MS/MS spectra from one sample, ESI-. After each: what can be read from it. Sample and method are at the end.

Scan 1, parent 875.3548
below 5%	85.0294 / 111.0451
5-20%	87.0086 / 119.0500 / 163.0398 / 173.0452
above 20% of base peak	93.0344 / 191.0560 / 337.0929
Small ions: 93.0344 C6H5O-, 87.0086 C3H3O3-. Commonly read as 93.0344 (phenolate), though other structures fit. Energy setting: 27.5.

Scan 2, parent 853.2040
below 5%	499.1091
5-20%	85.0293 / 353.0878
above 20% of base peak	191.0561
Likely formula C37H42O23 ([M-H]-, ion C37H41O23-). (p = 0.86). Energy setting: 27.5.
Annotated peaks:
  85.0293 C4H5O2-
  191.0561 C7H11O6-
  353.0878 C16H17O9-
  499.1091 C21H23O14-

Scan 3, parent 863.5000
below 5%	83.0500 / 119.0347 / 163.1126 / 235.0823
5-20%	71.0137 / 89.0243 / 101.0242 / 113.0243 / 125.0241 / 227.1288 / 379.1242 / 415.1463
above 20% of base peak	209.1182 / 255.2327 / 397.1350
Ion formula probably C43H75O17-. (p = 0.62). Energy setting: 27.5.
Annotated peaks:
  71.0137 C3H3O2-
  83.0500 C5H7O-
  89.0243 C3H5O3-
  101.0242 C4H5O3-
  113.0243 C5H5O3-
  119.0347 C4H7O4-
  125.0241 C6H5O3-
  163.1126 C11H15O-
  209.1182 C12H17O3-
  227.1288 C12H19O4-
  235.0823 C9H15O7-
  255.2327 C16H31O2-
  379.1242 C15H23O11-
  397.1350 C15H25O12-
  415.1463 C15H27O13-

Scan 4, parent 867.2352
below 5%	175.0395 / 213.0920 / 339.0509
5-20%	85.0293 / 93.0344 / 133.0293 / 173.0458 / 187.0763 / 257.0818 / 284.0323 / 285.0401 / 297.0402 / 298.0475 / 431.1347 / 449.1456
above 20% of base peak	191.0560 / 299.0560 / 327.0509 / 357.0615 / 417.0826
Small ions: 93.0344 C6H5O-, 85.0293 C4H5O2-. Energy setting: 27.5.

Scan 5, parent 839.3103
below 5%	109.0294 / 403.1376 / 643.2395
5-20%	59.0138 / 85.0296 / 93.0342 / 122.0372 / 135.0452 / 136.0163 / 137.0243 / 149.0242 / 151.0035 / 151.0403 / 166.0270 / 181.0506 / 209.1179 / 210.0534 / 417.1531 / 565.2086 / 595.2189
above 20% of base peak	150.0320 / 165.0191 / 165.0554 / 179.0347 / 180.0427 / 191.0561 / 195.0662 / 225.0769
Tentatively 5'-Methoxyhedyotisol A, COc1cc(C(O)C(CO)Oc2c(OC)cc(C3OCC4C(c5cc(OC)c(OC(CO)C(O)c6cc(OC)c(O)c(OC)c6)c(OC)c5)OCC34)cc2OC)ccc1O or a related isomer (C43H52O17, [M-H]-). Class: Furanoid lignans. (p = 0.52). Energy setting: 27.5.
Possible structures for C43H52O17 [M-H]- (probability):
  0.22 5'-Methoxyhedyotisol A, COc1cc(C(O)C(CO)Oc2c(OC)cc(C3OCC4C(c5cc(OC)c(OC(CO)C(O)c6cc(OC)c(O)c(OC)c6)c(OC)c5)OCC34)cc2OC)ccc1O
  0.16 COc1cc(C(O)C(CO)Oc2c(OC)cc(C(O)C(CO)Oc3c(OC)cc(C4OCC5C(c6cc(OC)c(O)c(OC)c6)OCC45)cc3OC)cc2OC)ccc1O
  0.05 COc1ccc(C(O)C(CO)Oc2c(OC)cc(C3OCC4C(c5cc(OC)c(OC(CO)C(O)c6cc(OC)c(O)c(OC)c6)c(OC)c5)OCC34)cc2OC)cc1O
  0.57 none of these
Annotated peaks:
  59.0138 C2H3O2-
  85.0296 C4H5O2-
  93.0342 C6H5O-
  109.0294 C6H5O2-
  122.0372 C7H6O2-•
  135.0452 C8H7O2-
  137.0243 C7H5O3-
  149.0242 C8H5O3-
  150.0320 C8H6O3-•
  151.0403 C8H7O3-
  165.0191 C8H5O4-
  165.0554 C9H9O3-
  166.0270 C8H6O4-•
  179.0347 C9H7O4-
  180.0427 C9H8O4-•
  181.0506 C9H9O4-
  191.0561 C7H11O6-
  195.0662 C10H11O4-
  209.1179 C12H17O3-
  210.0534 C10H10O5-•
  225.0769 C11H13O5-
  565.2086 C31H33O10-
  595.2189 C32H35O11-
  643.2395 C33H39O13-

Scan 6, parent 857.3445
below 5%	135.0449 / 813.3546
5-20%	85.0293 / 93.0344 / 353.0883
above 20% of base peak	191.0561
Small ions: 93.0344 C6H5O-, 85.0293 C4H5O2-. Energy setting: 27.5.

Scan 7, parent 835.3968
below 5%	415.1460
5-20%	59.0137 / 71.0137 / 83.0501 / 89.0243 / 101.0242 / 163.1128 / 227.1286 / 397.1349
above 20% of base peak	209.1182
Small ions: 163.1128 C11H15O-, 101.0242 C4H5O3-, 89.0243 C3H5O3-, 83.0501 C5H7O-, 71.0137 C3H3O2-, 59.0137 C2H3O2-. Energy setting: 27.5.

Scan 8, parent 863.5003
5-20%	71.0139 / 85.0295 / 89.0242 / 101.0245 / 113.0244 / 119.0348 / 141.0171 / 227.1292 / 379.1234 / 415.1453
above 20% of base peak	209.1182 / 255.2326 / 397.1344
Ion formula probably C43H75O17-. (p = 0.62). Energy setting: 27.5.
Annotated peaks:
  71.0139 C3H3O2-
  85.0295 C4H5O2-
  89.0242 C3H5O3-
  101.0245 C4H5O3-
  113.0244 C5H5O3-
  119.0348 C4H7O4-
  209.1182 C12H17O3-
  227.1292 C12H19O4-
  255.2326 C16H31O2-
  379.1234 C15H23O11-
  397.1344 C15H25O12-
  415.1453 C15H27O13-

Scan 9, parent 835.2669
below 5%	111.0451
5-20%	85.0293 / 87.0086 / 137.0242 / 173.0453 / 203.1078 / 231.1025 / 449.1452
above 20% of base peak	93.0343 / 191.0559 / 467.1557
Small ions: 173.0453 C7H9O5-, 93.0343 C6H5O-, 87.0086 C3H3O3-, 85.0293 C4H5O2-. Commonly read as 93.0343 (phenolate), though other structures fit. Energy setting: 27.5.

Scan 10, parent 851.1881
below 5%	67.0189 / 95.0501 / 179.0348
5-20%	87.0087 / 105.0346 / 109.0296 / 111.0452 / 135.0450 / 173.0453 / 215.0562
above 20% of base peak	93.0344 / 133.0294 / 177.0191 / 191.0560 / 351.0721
Small ions: 173.0453 C7H9O5-, 111.0452 C6H7O2-, 109.0296 C6H5O2-, 93.0344 C6H5O-, 87.0087 C3H3O3-. Commonly read as 93.0344 (phenolate), though other structures fit. Energy setting: 27.5.

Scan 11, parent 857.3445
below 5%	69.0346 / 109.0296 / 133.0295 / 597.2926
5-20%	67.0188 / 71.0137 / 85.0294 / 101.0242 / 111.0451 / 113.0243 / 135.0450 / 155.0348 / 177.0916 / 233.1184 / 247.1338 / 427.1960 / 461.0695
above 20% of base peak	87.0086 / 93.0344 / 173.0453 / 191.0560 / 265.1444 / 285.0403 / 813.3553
Neutral losses: CO2 to 813.3553. Small ions: 173.0453 C7H9O5-, 155.0348 C7H7O4-, 113.0243 C5H5O3-, 111.0451 C6H7O2-, 101.0242 C4H5O3-, 93.0344 C6H5O-, 87.0086 C3H3O3-, 85.0294 C4H5O2-, 71.0137 C3H3O2-, 67.0188 C4H3O-. Commonly read as 93.0344 (phenolate), though other structures fit. Energy setting: 27.5.

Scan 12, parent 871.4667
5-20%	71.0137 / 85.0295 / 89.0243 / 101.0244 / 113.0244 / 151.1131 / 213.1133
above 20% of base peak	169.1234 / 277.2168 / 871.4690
Small ions: 169.1234 C10H17O2-, 151.1131 C10H15O-, 113.0244 C5H5O3-, 101.0244 C4H5O3-, 89.0243 C3H5O3-, 85.0295 C4H5O2-, 71.0137 C3H3O2-. Commonly read as 89.0243 (lactate), though other structures fit. Energy setting: 27.5.

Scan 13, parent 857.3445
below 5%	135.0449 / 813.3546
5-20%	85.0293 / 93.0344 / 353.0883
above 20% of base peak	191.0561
Small ions: 93.0344 C6H5O-, 85.0293 C4H5O2-. Energy setting: 27.5.

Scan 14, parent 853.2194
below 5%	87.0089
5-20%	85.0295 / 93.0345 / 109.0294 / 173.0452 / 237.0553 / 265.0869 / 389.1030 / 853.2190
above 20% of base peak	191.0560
Small ions: 109.0294 C6H5O2-, 93.0345 C6H5O-, 85.0295 C4H5O2-. Commonly read as 93.0345 (phenolate), though other structures fit. Energy setting: 27.5.

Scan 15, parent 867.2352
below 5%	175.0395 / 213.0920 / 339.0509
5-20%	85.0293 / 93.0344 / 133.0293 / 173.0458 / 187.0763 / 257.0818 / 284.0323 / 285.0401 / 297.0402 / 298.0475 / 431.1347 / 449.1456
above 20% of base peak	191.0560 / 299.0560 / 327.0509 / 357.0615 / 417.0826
Small ions: 93.0344 C6H5O-, 85.0293 C4H5O2-. Energy setting: 27.5.

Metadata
Study organism: Nerium oleander
Instrument: Q Exactive
Title: Reference metabolome of Nerium oleander, several tissues, redundant spectra removed
